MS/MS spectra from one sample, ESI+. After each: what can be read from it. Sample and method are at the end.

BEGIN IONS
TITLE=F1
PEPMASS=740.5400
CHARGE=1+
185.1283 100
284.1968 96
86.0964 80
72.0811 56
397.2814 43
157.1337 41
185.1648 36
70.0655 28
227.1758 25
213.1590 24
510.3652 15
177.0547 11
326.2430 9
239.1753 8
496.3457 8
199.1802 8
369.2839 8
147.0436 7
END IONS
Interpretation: By mass alone: 86.0964 C5H12N+, 72.0811 C4H10N+, 70.0655 C4H8N+. Commonly read as 86.0964 (leucine or isoleucine immonium), 70.0655 (proline immonium), though other structures fit. Retention time: 215 s.

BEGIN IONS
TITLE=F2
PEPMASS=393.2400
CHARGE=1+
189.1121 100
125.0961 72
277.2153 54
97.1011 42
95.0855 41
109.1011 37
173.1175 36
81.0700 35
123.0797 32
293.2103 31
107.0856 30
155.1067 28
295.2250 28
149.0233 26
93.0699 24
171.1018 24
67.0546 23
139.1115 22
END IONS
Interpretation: Candidate ion formulas, none certain: C19H38O6P+ (96% of fragment height). By mass alone: 109.1011 C8H13+, 107.0856 C8H11+, 97.1011 C7H13+, 95.0855 C7H11+, 93.0699 C7H9+, 81.0700 C6H9+, 67.0546 C5H7+. Retention time: 216 s.

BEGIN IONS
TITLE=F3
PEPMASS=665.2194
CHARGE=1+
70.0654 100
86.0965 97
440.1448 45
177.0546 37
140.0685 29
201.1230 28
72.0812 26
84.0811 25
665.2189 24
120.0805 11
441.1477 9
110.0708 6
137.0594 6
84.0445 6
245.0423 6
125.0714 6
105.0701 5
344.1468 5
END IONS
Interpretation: By mass alone: 125.0714 C6H9N2O+, 120.0805 C8H10N+, 110.0708 C5H8N3+, 105.0701 C8H9+, 86.0965 C5H12N+, 84.0811 C5H10N+, 84.0445 C4H6NO+, 72.0812 C4H10N+, 70.0654 C4H8N+. Commonly read as 86.0965 (leucine or isoleucine immonium), 84.0811 (lysine or pipecolate immonium), 70.0654 (proline immonium), though other structures fit. Retention time: 219 s.

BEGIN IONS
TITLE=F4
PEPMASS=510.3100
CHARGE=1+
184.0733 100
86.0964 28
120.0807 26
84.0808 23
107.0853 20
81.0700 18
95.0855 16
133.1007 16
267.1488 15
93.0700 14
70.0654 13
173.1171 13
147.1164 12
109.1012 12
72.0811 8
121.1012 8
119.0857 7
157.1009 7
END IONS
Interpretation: Candidate ion formulas, none certain: C24H48NO8S+ (100% of fragment height). By mass alone: 157.1009 C12H13+, 147.1164 C11H15+, 133.1007 C10H13+, 120.0807 C8H10N+, 119.0857 C9H11+, 109.1012 C8H13+, 107.0853 C8H11+, 95.0855 C7H11+, 93.0700 C7H9+, 86.0964 C5H12N+, 84.0808 C5H10N+, 81.0700 C6H9+, 72.0811 C4H10N+, 70.0654 C4H8N+. Commonly read as 120.0807 (phenylalanine immonium), 84.0808 (lysine or pipecolate immonium), though other structures fit. Retention time: 219 s.

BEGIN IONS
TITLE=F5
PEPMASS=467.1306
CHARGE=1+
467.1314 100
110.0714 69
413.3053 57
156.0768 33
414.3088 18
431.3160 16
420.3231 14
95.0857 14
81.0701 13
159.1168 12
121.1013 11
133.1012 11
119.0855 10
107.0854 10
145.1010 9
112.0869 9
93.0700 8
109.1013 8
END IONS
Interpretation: The ion is C23H24NaO9+. This ion alone may not settle the call. Retention time: 230 s.

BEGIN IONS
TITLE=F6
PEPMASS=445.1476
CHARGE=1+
177.0547 100 C10H9O3+
145.0285 33 C9H5O2+
178.0580 10
251.0914 6 C13H15O5+
146.0319 3
117.0334 2
END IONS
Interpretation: [M+H]+ of C23H24O9; best candidate, uncertain: Diferuloyl glycerol, COc1cc(C=CC(=O)OCC(O)COC(=O)C=Cc2ccc(O)c(OC)c2)ccc1O. Class: Cinnamic acids and derivatives. Confidence 0.61. Retention time: 230 s.
Structure candidates for C23H24O9 [M+H]+, most likely first: Diferuloyl glycerol, COc1cc(C=CC(=O)OCC(O)COC(=O)C=Cc2ccc(O)c(OC)c2)ccc1O, p=0.61; 1,2-diferuloyl-glycerol, COc1cc(C=CC(=O)OCC(CO)OC(=O)C=Cc2ccc(O)c(OC)c2)ccc1O, p=0.26; not listed, p=0.13

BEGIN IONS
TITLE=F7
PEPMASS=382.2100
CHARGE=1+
177.0546 100 C10H9O3+
81.0701 46 C6H9+
95.0856 40 C7H11+
319.2240 32
109.1010 28 C8H13+
67.0546 25 C5H7+
321.2036 23
93.0699 20 C7H9+
107.0856 19 C8H11+
133.1013 19 C10H13+
135.1170 18 C10H15+
145.1013 17 C11H13+
121.1015 15
363.1783 15
119.0857 14 C9H11+
123.1168 14 C9H15+
161.1325 13 C12H17+
105.0699 13 C8H9+
END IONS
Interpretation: Best ion formula, uncertain: C22H28N3O3+. A better scan would help confirm this. Confidence 0.73. Retention time: 232 s.

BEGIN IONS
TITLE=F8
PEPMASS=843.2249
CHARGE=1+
432.2802 100
177.0547 94 C10H9O3+
433.2831 77
431.2776 60
343.0792 58
199.0367 28 C10H8NaO3+
145.0284 21 C9H5O2+
355.2632 21 C24H35O2+
434.2845 19
597.1580 16
843.2316 12 C38H44NaO20+ (precursor)
149.0210 10 C6H6NaO3+
373.2758 9 C24H37O3+
344.0817 9
178.0582 8
109.0282 6 C6H5O2+
385.0885 5
213.0545 5 C13H9O3+
END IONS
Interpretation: Tentatively COc1cc(C=CC(=O)OCC2OC(COC(C)=O)(OC3OC(COC(C)=O)C(O)C(O)C3OC(C)=O)C(OC(=O)C=Cc3ccc(O)c(OC)c3)C2O)ccc1O or a related isomer (C38H44O20, [M+Na]+). A better scan would help confirm this. Confidence 0.51. Retention time: 233 s.
Structure candidates for C38H44O20 [M+Na]+, most likely first: COc1cc(C=CC(=O)OCC2OC(COC(C)=O)(OC3OC(COC(C)=O)C(O)C(O)C3OC(C)=O)C(OC(=O)C=Cc3ccc(O)c(OC)c3)C2O)ccc1O, p=0.08; Smiglaside C (Not validated), COc1cc(C=CC(=O)OCC2OC(CO)(OC3OC(COC(C)=O)C(OC(C)=O)C(O)C3OC(C)=O)C(OC(=O)C=Cc3ccc(O)c(OC)c3)C2O)ccc1O, p=0.03; not listed, p=0.89

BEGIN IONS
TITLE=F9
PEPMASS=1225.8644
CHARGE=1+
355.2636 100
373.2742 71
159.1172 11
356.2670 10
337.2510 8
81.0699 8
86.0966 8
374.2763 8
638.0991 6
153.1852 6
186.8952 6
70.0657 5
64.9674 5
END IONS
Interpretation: By mass alone: 159.1172 C12H15+, 86.0966 C5H12N+, 81.0699 C6H9+, 70.0657 C4H8N+. Retention time: 235 s.

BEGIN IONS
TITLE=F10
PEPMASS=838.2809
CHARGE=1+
177.0547 100 C10H9O3+
431.2772 77 C26H39O5+
145.0284 14 C9H5O2+
169.0496 13 C8H9O4+
127.0390 13 C6H7O3+
178.0580 10
345.0977 8 C18H17O7+
109.0286 5 C6H5O2+
303.0852 5 C16H15O6+
429.2611 3
229.0704 3
187.0599 3
END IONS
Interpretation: Likely Smiglaside C (Not validated), COc1cc(C=CC(=O)OCC2OC(CO)(OC3OC(COC(C)=O)C(OC(C)=O)C(O)C3OC(C)=O)C(OC(=O)C=Cc3ccc(O)c(OC)c3)C2O)ccc1O or a close isomer (C38H44O20, [M+NH4]+). Class: Carboxylic acids and derivatives. Confidence 0.90. Retention time: 237 s.
Structure candidates for C38H44O20 [M+NH4]+, most likely first: Smiglaside C (Not validated), COc1cc(C=CC(=O)OCC2OC(CO)(OC3OC(COC(C)=O)C(OC(C)=O)C(O)C3OC(C)=O)C(OC(=O)C=Cc3ccc(O)c(OC)c3)C2O)ccc1O, p=0.32; COc1cc(C=CC(=O)OCC2OC(COC(C)=O)(OC3OC(COC(C)=O)C(O)C(O)C3O)C(OC(=O)C=Cc3ccc(O)c(OC)c3)C2OC(C)=O)ccc1O, p=0.03; not listed, p=0.65

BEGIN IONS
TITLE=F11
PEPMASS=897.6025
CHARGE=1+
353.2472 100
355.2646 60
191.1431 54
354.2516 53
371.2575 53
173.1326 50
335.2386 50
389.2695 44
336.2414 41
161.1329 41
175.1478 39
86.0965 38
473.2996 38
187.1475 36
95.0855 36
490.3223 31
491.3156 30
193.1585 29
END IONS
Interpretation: By mass alone: 173.1326 C13H17+, 161.1329 C12H17+, 95.0855 C7H11+, 86.0965 C5H12N+. Commonly read as 86.0965 (leucine or isoleucine immonium), though other structures fit. Retention time: 239 s.

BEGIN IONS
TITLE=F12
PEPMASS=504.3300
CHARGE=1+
159.1169 100 C12H15+
95.0856 80 C7H11+
107.0854 78 C8H11+
187.1482 78 C14H19+
173.1324 73 C13H17+
145.1010 66 C11H13+
161.1323 66 C12H17+
119.0854 65 C9H11+
121.1011 61
109.1011 60 C8H13+
133.1011 57 C10H13+
81.0700 56 C6H9+
147.1169 56 C11H15+
199.1481 51 C15H19+
201.1634 48 C15H21+
175.1482 47 C13H19+
185.1327 44 C14H17+
135.1167 44 C10H15+
END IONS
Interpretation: Best ion formula, uncertain: C29H46NO6+. Confidence 0.59. Retention time: 246 s.

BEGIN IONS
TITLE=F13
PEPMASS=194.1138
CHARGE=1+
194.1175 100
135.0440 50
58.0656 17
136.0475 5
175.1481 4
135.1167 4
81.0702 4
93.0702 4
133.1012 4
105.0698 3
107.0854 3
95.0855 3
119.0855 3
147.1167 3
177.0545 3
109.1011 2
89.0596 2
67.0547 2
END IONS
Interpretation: By mass alone: 147.1167 C11H15+, 135.1167 C10H15+, 133.1012 C10H13+, 119.0855 C9H11+, 95.0855 C7H11+, 81.0702 C6H9+, 58.0656 C3H8N+. Retention time: 263 s.

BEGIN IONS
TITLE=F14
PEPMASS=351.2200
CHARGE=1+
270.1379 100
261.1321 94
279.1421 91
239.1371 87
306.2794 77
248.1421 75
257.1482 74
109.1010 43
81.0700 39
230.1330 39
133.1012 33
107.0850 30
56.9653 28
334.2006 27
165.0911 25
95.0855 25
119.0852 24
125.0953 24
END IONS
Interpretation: By mass alone: 133.1012 C10H13+, 119.0852 C9H11+, 109.1010 C8H13+, 107.0850 C8H11+, 95.0855 C7H11+, 81.0700 C6H9+. Retention time: 273 s.

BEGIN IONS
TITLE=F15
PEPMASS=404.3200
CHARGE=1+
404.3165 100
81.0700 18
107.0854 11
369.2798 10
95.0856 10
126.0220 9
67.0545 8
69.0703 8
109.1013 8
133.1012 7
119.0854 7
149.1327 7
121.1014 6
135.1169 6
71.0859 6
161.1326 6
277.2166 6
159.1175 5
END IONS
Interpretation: Candidate ion formulas, none certain: C22H46NO3S+ (96% of fragment height). By mass alone: 161.1326 C12H17+, 159.1175 C12H15+, 149.1327 C11H17+, 135.1169 C10H15+, 133.1012 C10H13+, 119.0854 C9H11+, 109.1013 C8H13+, 107.0854 C8H11+, 95.0856 C7H11+, 81.0700 C6H9+, 71.0859 C5H11+, 69.0703 C5H9+, 67.0545 C5H7+. Retention time: 276 s.

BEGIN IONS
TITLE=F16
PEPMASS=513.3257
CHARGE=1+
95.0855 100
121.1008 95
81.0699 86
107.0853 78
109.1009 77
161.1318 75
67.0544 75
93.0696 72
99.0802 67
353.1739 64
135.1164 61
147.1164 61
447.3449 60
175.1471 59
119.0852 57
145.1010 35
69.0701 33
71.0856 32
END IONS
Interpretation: Candidate ion formulas, none certain: C28H49O6S+ (91% of fragment height). By mass alone: 161.1318 C12H17+, 147.1164 C11H15+, 145.1010 C11H13+, 135.1164 C10H15+, 119.0852 C9H11+, 109.1009 C8H13+, 107.0853 C8H11+, 95.0855 C7H11+, 93.0696 C7H9+, 81.0699 C6H9+, 71.0856 C5H11+, 69.0701 C5H9+, 67.0544 C5H7+. Retention time: 283 s.

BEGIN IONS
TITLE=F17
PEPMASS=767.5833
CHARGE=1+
357.2793 100 C24H37O2+
358.2833 24
339.2685 15 C24H35O+
81.0702 14 C6H9+
135.1169 11 C10H15+
195.1381 9 C12H19O2+
95.0856 8 C7H11+
107.0856 8 C8H11+
215.1795 8 C16H23+
121.1014 8
93.0699 7 C7H9+
243.2105 4 C18H27+
247.1700 4 C16H23O2+
133.1010 4
67.0546 4
147.1174 4
161.1329 4
447.3482 4
END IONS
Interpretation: Tentatively CC(CCC(=O)OC1CCC2(C)C(CCC3C2CC(O)C2(C)C(C(C)CCC(=O)O)CCC32)C1)C1CCC2C3CCC4CC(O)CCC4(C)C3CC(O)C12C or a related isomer (C48H78O7, [M+H]+). Class: Steroids and steroid derivatives. Confidence 0.51. Retention time: 298 s.

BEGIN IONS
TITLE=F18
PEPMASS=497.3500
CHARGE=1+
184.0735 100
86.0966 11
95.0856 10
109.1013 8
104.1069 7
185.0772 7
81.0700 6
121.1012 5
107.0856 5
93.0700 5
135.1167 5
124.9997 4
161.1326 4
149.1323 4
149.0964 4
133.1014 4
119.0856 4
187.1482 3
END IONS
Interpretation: By mass alone: 109.1013 C8H13+, 104.1069 C5H14NO+, 95.0856 C7H11+, 86.0966 C5H12N+, 81.0700 C6H9+. Retention time: 307 s.

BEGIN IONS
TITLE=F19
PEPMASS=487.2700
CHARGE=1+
177.0547 100 C10H9O3+
95.0856 19 C7H11+
81.0702 18 C6H9+
145.0287 17 C9H5O2+
109.1012 11 C8H13+
107.0855 10 C8H11+
93.0700 10 C7H9+
69.0704 10 C5H9+
67.0546 9 C5H7+
105.0701 9 C8H9+
178.0580 9
133.1012 9 C10H13+
264.2689 8
83.0857 8 C6H11+
119.0859 8 C9H11+
123.0805 8 C8H11O+
121.1013 7
99.0806 7 C6H11O+
END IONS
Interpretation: Best ion formula, uncertain: C28H39O7+. Confidence 0.53. Retention time: 308 s.

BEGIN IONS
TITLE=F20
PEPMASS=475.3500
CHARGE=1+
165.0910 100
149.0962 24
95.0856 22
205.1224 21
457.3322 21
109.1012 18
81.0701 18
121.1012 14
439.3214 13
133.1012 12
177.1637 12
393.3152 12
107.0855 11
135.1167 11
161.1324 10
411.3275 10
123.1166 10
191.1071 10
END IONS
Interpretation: By mass alone: 161.1324 C12H17+, 135.1167 C10H15+, 133.1012 C10H13+, 123.1166 C9H15+, 109.1012 C8H13+, 107.0855 C8H11+, 95.0856 C7H11+, 81.0701 C6H9+. Retention time: 313 s.

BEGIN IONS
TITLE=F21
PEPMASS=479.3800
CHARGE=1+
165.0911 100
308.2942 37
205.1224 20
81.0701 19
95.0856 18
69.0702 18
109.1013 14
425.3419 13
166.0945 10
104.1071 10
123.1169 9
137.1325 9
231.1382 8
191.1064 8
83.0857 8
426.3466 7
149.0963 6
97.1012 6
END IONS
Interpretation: By mass alone: 137.1325 C10H17+, 123.1169 C9H15+, 109.1013 C8H13+, 104.1071 C5H14NO+, 97.1012 C7H13+, 95.0856 C7H11+, 83.0857 C6H11+, 81.0701 C6H9+, 69.0702 C5H9+. Retention time: 315 s.

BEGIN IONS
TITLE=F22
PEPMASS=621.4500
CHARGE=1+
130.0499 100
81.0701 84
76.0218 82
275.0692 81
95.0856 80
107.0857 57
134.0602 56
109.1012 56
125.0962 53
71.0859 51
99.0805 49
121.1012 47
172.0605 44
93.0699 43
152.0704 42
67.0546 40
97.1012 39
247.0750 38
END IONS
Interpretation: By mass alone: 130.0499 C5H8NO3+, 109.1012 C8H13+, 107.0857 C8H11+, 97.1012 C7H13+, 95.0856 C7H11+, 93.0699 C7H9+, 81.0701 C6H9+, 71.0859 C5H11+, 67.0546 C5H7+. Retention time: 317 s.

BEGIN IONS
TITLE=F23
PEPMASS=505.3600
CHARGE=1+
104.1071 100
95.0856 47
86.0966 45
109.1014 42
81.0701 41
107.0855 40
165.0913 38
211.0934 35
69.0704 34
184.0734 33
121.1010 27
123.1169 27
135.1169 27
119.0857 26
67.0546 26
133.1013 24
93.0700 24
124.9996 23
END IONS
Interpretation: By mass alone: 135.1169 C10H15+, 133.1013 C10H13+, 123.1169 C9H15+, 119.0857 C9H11+, 109.1014 C8H13+, 107.0855 C8H11+, 104.1071 C5H14NO+, 95.0856 C7H11+, 93.0700 C7H9+, 86.0966 C5H12N+, 81.0701 C6H9+, 69.0704 C5H9+, 67.0546 C5H7+. Commonly read as 104.1071 (choline), though other structures fit. Retention time: 317 s.

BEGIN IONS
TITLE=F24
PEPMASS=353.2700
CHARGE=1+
353.2663 100 C21H37O4+ (precursor)
95.0854 27 C7H11+
230.1396 27
81.0700 22 C6H9+
71.0859 22 C5H11+
109.1010 15 C8H13+
105.0698 9 C8H9+
103.0752 9 C5H11O2+
67.0546 8 C5H7+
107.0856 8 C8H11+
69.0703 7 C5H9+
149.1333 7 C11H17+
121.0645 7 C8H9O+
57.0704 7 C4H9+
99.0803 6 C6H11O+
119.0856 6 C9H11+
87.0441 6 C4H7O2+
165.0914 6 C10H13O2+
END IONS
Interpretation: Best ion formula, uncertain: C21H37O4+. Confidence 0.84. Retention time: 324 s.

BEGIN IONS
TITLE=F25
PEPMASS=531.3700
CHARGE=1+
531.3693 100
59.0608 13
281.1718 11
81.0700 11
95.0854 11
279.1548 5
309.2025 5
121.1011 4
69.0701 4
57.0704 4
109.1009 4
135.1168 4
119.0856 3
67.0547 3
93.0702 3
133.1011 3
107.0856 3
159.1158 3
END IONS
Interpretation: By mass alone: 135.1168 C10H15+, 133.1011 C10H13+, 119.0856 C9H11+, 109.1009 C8H13+, 107.0856 C8H11+, 95.0854 C7H11+, 93.0702 C7H9+, 81.0700 C6H9+, 69.0701 C5H9+, 67.0547 C5H7+, 59.0608 C2H7N2+, 57.0704 C4H9+. Retention time: 331 s.

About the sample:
Organism: Mus musculus
Acquired on: Q Exactive
Preparation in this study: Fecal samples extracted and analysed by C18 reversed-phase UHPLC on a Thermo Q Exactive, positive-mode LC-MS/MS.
Sample: latitude and longitude as deposited: 42.06 N, 87.67 W; time: before sleep disruption; method: C18 RP UHPLC, Q Exactive, positive mode; treatment: sleep disruption; strain: C57BL/6N; material: feces; medium: regular chow diet
Title: ONR MouseStudy
Repository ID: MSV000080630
